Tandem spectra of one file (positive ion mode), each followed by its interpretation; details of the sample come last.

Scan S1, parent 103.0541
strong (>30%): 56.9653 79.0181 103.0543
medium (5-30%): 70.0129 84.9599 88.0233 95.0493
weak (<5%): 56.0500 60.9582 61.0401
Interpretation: Best ion formula, uncertain: C8H7+. This ion alone may not settle the call. Much of the strong signal is not assigned to this ion. Retention time: 0.6 min.

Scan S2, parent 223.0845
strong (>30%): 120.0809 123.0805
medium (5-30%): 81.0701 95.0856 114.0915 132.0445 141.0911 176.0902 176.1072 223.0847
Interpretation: Small ions: 120.0809 C8H10N+, 81.0701 C6H9+. Commonly read as 120.0809 (phenylalanine immonium), though other structures fit. Retention time: 0.6 min.

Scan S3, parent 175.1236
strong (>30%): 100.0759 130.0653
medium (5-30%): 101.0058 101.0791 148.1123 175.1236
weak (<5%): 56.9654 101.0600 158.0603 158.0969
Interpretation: Ion formula C11H15N2+; adduct and structure open. A better scan would help confirm this. Much of the strong signal is not assigned to this ion. Retention time: 0.7 min.

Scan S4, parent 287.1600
strong (>30%): 84.0447 [C4H6NO+] 85.0286 [C4H5O2+] 99.0806 [C6H11O+] 130.0500 [C5H8NO3+] 164.9861 182.9967 185.0124
medium (5-30%): 123.0805 [C8H11O+] 147.0766 [C5H11N2O3+] 264.9688
Interpretation: Best ion formula, uncertain: C13H23N2O5+. Class: Carboxylic acids and derivatives. (p = 0.70). Retention time: 0.7 min.

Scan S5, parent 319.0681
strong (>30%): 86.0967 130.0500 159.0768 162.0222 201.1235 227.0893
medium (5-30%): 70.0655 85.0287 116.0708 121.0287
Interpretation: Small ions: 159.0768 C6H11N2O3+, 130.0500 C5H8NO3+, 116.0708 C5H10NO2+, 86.0967 C5H12N+, 85.0287 C4H5O2+, 70.0655 C4H8N+. Commonly read as 86.0967 (leucine or isoleucine immonium), 70.0655 (proline immonium), though other structures fit. Retention time: 0.7 min.

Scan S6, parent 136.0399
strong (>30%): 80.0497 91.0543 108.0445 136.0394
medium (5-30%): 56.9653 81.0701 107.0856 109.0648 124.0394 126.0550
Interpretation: Ion formula C7H6NO2+; adduct and structure open. Retention time: 0.7 min.

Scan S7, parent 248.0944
strong (>30%): 69.0339 [C4H5O+] 86.0966 91.0543 [C7H7+] 133.0319 [C5H9O2S+] 184.0970 [C9H14NO3+ (loss of CH4OS)] 201.1235
medium (5-30%): 84.0446 114.0551 129.0659 138.0915
Interpretation: Best ion formula, uncertain: C10H18NO4S+. A better scan would help confirm this. (p = 0.87). Retention time: 0.7 min.

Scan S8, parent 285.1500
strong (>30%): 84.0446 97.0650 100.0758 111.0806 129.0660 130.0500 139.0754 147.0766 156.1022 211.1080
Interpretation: Small ions: 84.0446 C4H6NO+. Commonly read as 84.0446 (glutamate or glutamine fragment), though other structures fit. Retention time: 0.7 min.

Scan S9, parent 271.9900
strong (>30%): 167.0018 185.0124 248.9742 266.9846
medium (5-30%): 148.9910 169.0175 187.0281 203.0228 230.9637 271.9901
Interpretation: Reads as metal adduct ion. (p = 0.60). Retention time: 0.8 min.

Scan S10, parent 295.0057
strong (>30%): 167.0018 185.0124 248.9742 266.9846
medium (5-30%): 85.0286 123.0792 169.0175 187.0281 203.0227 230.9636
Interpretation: Small ions: 85.0286 C4H5O2+. Retention time: 0.8 min.

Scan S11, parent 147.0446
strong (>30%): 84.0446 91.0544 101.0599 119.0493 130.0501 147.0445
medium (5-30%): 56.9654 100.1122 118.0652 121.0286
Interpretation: Losses from the precursor: CO to 119.0493. Small ions: 91.0544 C7H7+, 84.0446 C4H6NO+. Commonly read as 91.0544 (benzyl or tropylium), 84.0446 (glutamate or glutamine fragment), though other structures fit. Retention time: 0.8 min.

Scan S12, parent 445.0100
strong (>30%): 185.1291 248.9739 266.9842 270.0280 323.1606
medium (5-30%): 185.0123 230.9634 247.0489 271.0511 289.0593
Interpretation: Unknown. Retention time: 0.8 min.

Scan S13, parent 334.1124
strong (>30%): 202.0701 [C7H9N5NaO+] 334.1125 [C12H17N5NaO5+ (precursor)]
medium (5-30%): 85.0286 [C4H5O2+] 86.0967 [C5H12N+] 137.0599 [C8H9O2+] 141.0116 169.0069 201.0332
weak (<5%): 175.0715 [C6H11N2O4+] 243.1335
Interpretation: Ion C12H17N5NaO5+, likely [M+Na]+ of C12H17N5O5; structure open. (p = 0.71). Retention time: 0.8 min.
Ranked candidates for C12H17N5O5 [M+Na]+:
22% N2,N2-Dimethylguanosine, CN(C)c1nc2c(ncn2C2OC(CO)C(O)C2O)c(=O)[nH]1
78% not listed

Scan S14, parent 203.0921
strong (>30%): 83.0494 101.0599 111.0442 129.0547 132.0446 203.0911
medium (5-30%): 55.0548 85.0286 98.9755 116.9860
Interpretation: Small ions: 85.0286 C4H5O2+, 83.0494 C5H7O+, 55.0548 C4H7+. Retention time: 0.8 min.

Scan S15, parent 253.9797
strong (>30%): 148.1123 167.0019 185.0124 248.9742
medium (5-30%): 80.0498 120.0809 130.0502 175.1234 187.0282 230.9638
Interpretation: Not annotated. Retention time: 0.8 min.

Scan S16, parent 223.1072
strong (>30%): 120.0810 [C8H10N+]
medium (5-30%): 81.0701 [C6H9+] 95.0856 [C7H11+] 123.0806 [C8H11O+] 132.0446 [C8H6NO+ (loss of C3H9NO2)] 136.0759 [C8H10NO+ (loss of C3H5NO2)] 152.0709 [C8H10NO2+ (loss of C3H5NO)] 160.1124 176.1072 178.1229
Interpretation: Best ion formula, uncertain: C11H15N2O3+. (p = 0.55). Retention time: 0.9 min.

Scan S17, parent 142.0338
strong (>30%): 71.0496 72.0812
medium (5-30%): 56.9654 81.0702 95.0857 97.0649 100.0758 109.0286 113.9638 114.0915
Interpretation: No annotation. Retention time: 0.9 min.

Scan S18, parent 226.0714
strong (>30%): 151.0392 [C8H7O3+ (loss of C2H5NO2)]
medium (5-30%): 185.0121 203.0227 221.0334
weak (<5%): 121.0285 152.0427
Interpretation: Ion formula C10H12NO5+; adduct and structure open. A better scan would help confirm this. (p = 0.98). Retention time: 0.9 min.

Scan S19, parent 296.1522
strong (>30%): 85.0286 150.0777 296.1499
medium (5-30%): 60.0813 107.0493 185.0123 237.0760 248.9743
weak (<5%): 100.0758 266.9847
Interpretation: Small ions: 85.0286 C4H5O2+, 60.0813 C3H10N+. Commonly read as 85.0286 (the acylcarnitine marker), though other structures fit. Retention time: 0.9 min.

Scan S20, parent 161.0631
strong (>30%): 57.0704 [C4H9+] 72.0812 76.0396 85.0650 [C5H9O+ (loss of C2H4OS)]
medium (5-30%): 55.0548 [C4H7+] 61.0112 [C2H5S+] 100.0758 101.0598 [C5H9O2+ (loss of C2H4S)] 114.0915 118.0863
Interpretation: Best ion formula, uncertain: C7H13O2S+. This ion alone may not settle the call. (p = 0.90). Retention time: 0.9 min.

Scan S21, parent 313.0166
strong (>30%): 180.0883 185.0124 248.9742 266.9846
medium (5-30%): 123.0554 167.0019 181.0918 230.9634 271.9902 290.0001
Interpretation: Reads as metal adduct ion. (p = 0.55). Retention time: 0.9 min.

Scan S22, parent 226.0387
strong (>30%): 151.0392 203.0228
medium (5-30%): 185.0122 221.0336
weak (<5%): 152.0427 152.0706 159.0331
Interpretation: Likely calcium adduct ion: CaC8H12NO4+. (p = 0.62). Retention time: 0.9 min.

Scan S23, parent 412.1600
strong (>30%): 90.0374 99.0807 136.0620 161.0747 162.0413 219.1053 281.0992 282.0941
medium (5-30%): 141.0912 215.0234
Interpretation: Small ions: 99.0807 C6H11O+. Retention time: 0.9 min.

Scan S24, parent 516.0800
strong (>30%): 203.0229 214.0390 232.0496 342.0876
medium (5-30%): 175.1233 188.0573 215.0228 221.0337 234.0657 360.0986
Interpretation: Not annotated. Retention time: 0.9 min.

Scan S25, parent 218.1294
strong (>30%): 56.0501 [C3H6N+]
medium (5-30%): 70.0655 [C4H8N+] 72.0812 [C4H10N+] 97.0762 [C5H9N2+] 99.0918 [C5H11N2+] 100.0759 [C5H10NO+] 154.0864 159.0919 [C10H11N2+ (loss of C2H5NO)] 175.1233 [C11H15N2+ (loss of HNCO)] 218.1281 [C12H16N3O+ (precursor)]
Interpretation: [M+H]+ of C12H15N3O, probably Noramidopyrine, CNc1c(C)n(C)n(-c2ccccc2)c1=O. (p = 0.78). Retention time: 0.9 min.
Ranked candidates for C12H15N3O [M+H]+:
78% Noramidopyrine, CNc1c(C)n(C)n(-c2ccccc2)c1=O
22% not listed

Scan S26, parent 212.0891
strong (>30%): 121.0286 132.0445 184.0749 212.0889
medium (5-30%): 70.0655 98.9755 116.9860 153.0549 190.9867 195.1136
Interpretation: Small ions: 70.0655 C4H8N+. Commonly read as 70.0655 (proline immonium), though other structures fit. Retention time: 0.9 min.

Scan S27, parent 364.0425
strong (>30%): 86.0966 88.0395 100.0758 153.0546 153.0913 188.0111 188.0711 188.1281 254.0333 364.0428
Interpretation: Losses from the precursor: C6H8O6 to 188.0111. Small ions: 88.0395 C3H6NO2+, 86.0966 C5H12N+. Commonly read as 86.0966 (leucine or isoleucine immonium), though other structures fit. Retention time: 1.0 min.

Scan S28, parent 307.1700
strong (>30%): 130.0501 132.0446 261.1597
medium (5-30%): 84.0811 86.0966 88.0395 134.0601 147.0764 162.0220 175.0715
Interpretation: Small ions: 147.0764 C5H11N2O3+, 130.0501 C5H8NO3+, 88.0395 C3H6NO2+, 86.0966 C5H12N+, 84.0811 C5H10N+. Commonly read as 86.0966 (leucine or isoleucine immonium), though other structures fit. Retention time: 1.1 min.

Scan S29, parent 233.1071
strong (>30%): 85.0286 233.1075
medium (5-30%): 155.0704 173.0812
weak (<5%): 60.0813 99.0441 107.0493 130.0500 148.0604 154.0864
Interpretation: Small ions: 85.0286 C4H5O2+, 60.0813 C3H10N+. Commonly read as 85.0286 (the acylcarnitine marker), though other structures fit. Formula candidates: C8H17N4O2S+, score 0.09. Retention time: 1.2 min.

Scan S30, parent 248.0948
strong (>30%): 107.0492 [C7H7O+] 132.0445 [C8H6NO+] 135.0441 [C8H7O2+] 153.0548 [C8H9O3+ (loss of C5H5NO)] 171.0654 [C8H11O4+ (loss of C5H3N)] 231.0689
medium (5-30%): 83.0494 [C5H7O+] 125.0598 [C7H9O2+] 146.0602 [C9H8NO+] 248.0927 [C13H14NO4+ (precursor)]
Interpretation: Best ion formula, uncertain: C13H14NO4+. (p = 0.77). Retention time: 1.2 min.

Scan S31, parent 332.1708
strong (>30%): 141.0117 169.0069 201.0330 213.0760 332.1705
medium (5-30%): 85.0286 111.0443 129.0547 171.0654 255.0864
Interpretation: Best ion formula, uncertain: C15H26NO7+. Much of the strong signal is not assigned to this ion. Retention time: 1.2 min.

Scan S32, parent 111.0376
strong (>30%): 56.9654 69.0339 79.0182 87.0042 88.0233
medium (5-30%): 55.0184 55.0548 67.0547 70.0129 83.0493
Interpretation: Unknown. Retention time: 1.2 min.

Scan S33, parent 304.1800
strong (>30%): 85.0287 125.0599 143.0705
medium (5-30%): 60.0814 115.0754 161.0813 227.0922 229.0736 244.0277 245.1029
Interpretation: Small ions: 85.0287 C4H5O2+, 60.0814 C3H10N+. Commonly read as 85.0287 (the acylcarnitine marker), though other structures fit. Retention time: 1.3 min.

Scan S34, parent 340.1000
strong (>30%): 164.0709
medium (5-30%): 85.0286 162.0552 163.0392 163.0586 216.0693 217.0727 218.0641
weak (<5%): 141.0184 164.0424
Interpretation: Formula candidates: C19H18NO3S+, score 0.57. The first would be C19H17NO3S as [M+H]+. Assuming C19H18NO3S+: peaks explained: 218.0641 C12H12NOS+, 164.0709 C9H10NO2+, 163.0586 C10H11S+, 163.0392 C9H7O3+, 162.0552 C9H8NO2+, 85.0286 C4H5O2+. Retention time: 1.3 min.

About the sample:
Species: Homo sapiens
MS platform: Q Exactive
This injection: material: urine; clinical group: healthy; extract: methanol; method: C18 positive ESI, Q Exactive
Title: Amerindians UrbanizationGradient
Repository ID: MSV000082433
